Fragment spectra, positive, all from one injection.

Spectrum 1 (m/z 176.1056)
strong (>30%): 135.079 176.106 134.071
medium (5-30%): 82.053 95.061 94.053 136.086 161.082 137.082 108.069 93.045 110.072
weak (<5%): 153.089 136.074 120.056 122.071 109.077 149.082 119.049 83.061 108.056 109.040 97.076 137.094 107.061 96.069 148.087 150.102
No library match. No confident formula. Small ions: 134.071 C7H8N3+. Retention time: 7.5 min.

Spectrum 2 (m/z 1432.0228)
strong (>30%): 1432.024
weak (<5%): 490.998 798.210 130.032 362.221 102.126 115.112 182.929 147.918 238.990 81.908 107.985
Best ion formula, uncertain: C77H150NaO17P2+. Retention time: 7.5 min.

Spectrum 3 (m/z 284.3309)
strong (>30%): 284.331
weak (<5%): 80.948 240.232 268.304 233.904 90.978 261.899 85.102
Composition C19H42N+; not identified further. This scan alone may not settle the call. Retention time: 7.5 min.

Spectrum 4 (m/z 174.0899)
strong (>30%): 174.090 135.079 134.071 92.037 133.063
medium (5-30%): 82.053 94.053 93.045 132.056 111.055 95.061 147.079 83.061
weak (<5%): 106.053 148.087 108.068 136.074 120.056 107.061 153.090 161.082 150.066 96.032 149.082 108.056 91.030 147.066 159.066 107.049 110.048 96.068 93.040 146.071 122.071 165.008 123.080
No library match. No confident formula. Small ions: 134.071 C7H8N3+, 132.056 C7H6N3+, 120.056 C6H6N3+, 107.061 C6H7N2+, 95.061 C5H7N2+. Retention time: 7.5 min.

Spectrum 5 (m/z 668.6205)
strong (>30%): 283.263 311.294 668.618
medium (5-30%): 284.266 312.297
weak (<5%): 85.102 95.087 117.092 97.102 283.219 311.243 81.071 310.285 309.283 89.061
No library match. Tentative formulas, best first: C41H82NO5+ (score 0.42, explains 42%). Retention time: 7.6 min.

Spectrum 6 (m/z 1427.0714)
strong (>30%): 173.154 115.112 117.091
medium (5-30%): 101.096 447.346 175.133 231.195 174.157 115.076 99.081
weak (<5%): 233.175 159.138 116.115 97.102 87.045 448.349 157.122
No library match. No confident formula. Small ions: 117.091 C6H13O2+, 115.112 C7H15O+, 115.076 C6H11O2+, 101.096 C6H13O+, 99.081 C6H11O+. Retention time: 7.6 min.

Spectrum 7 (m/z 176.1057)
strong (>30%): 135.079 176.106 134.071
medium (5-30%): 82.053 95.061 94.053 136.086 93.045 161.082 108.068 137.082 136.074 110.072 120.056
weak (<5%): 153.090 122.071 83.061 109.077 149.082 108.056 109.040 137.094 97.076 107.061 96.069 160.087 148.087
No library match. No confident formula. Small ions: 134.071 C7H8N3+, 120.056 C6H6N3+. Retention time: 7.6 min.

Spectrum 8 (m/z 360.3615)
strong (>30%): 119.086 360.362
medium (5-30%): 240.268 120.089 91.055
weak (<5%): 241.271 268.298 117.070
Tentatively (4-ethylphenyl)methyl-dimethyl-tetradecylazanium, CCCCCCCCCCCCCC[N+](C)(C)Cc1ccc(CC)cc1 or a related isomer (C25H46N, [M]+). Class: Benzene and substituted derivatives. Estimated probability 0.62. Retention time: 7.6 min.
Peaks:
m/z 360.362 C25H46N+ precursor
m/z 240.268 C16H34N+
m/z 119.086 C9H11+
m/z 91.055 C7H7+
Candidates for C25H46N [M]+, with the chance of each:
62% (4-ethylphenyl)methyl-dimethyl-tetradecylazanium, CCCCCCCCCCCCCC[N+](C)(C)Cc1ccc(CC)cc1
38% not listed

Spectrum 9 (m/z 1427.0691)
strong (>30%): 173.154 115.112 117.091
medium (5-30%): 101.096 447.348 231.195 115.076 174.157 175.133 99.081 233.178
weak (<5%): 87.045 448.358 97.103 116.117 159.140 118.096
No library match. No confident formula. Small ions: 117.091 C6H13O2+, 115.112 C7H15O+, 115.076 C6H11O2+, 101.096 C6H13O+, 99.081 C6H11O+. Retention time: 7.7 min.

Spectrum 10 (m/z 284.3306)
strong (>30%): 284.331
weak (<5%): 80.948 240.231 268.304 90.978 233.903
Best ion formula, uncertain: C19H42N+. Retention time: 7.7 min.

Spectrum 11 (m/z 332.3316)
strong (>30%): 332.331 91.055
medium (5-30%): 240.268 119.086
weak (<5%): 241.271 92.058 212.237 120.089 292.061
Tentatively Benzyl-dimethyl-tetradecylammonium, CCCCCCCCCCCCCC[N+](C)(C)Cc1ccccc1 or a related isomer (C23H42N, [M]+). Class: Benzene and substituted derivatives. Estimated probability 0.68. Retention time: 7.8 min.
Peaks:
m/z 332.331 C23H42N+ precursor
m/z 240.268 C16H34N+ (C7H8 lost)
m/z 212.237 C14H30N+
m/z 119.086 C9H11+
m/z 91.055 C7H7+
Candidates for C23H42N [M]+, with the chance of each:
68% Benzyl-dimethyl-tetradecylammonium, CCCCCCCCCCCCCC[N+](C)(C)Cc1ccccc1
32% not listed

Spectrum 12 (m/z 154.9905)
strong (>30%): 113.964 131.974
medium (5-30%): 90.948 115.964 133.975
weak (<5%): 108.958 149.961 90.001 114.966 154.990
Reads as inorganic or metal-containing ion. Estimated probability 0.80. Retention time: 7.8 min.

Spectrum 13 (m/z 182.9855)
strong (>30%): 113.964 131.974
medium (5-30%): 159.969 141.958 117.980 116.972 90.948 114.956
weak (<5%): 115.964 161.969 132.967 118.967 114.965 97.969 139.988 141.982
Reads as inorganic or metal-containing ion. Estimated probability 0.80. Retention time: 7.8 min.

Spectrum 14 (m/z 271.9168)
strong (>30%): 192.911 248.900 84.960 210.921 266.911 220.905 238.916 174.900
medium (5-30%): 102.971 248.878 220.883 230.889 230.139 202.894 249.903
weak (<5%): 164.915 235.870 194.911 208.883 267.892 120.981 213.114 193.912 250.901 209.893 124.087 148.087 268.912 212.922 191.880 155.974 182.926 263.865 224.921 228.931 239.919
Reads as inorganic or metal-containing ion. Estimated probability 0.80. Retention time: 7.9 min.

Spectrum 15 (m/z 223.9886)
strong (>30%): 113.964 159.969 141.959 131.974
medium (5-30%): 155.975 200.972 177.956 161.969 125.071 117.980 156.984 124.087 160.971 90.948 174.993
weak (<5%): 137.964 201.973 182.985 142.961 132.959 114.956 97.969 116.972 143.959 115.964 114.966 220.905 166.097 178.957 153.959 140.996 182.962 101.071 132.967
Reads as inorganic or metal-containing ion. Estimated probability 0.80. Retention time: 7.9 min.

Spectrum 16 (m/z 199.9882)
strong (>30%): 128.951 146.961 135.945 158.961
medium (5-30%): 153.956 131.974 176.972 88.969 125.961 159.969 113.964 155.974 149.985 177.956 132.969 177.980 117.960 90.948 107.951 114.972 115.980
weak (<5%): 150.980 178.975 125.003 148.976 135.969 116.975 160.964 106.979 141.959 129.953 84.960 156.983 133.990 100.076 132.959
Reads as inorganic or metal-containing ion. Estimated probability 0.80. Retention time: 7.9 min.

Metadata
Listed for the study as a whole: Homo sapiens, environmental samples
Instrument: Orbitrap (Q-Exactive)
Study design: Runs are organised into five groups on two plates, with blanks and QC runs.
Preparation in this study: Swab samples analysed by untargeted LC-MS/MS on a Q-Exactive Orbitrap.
Material: swab
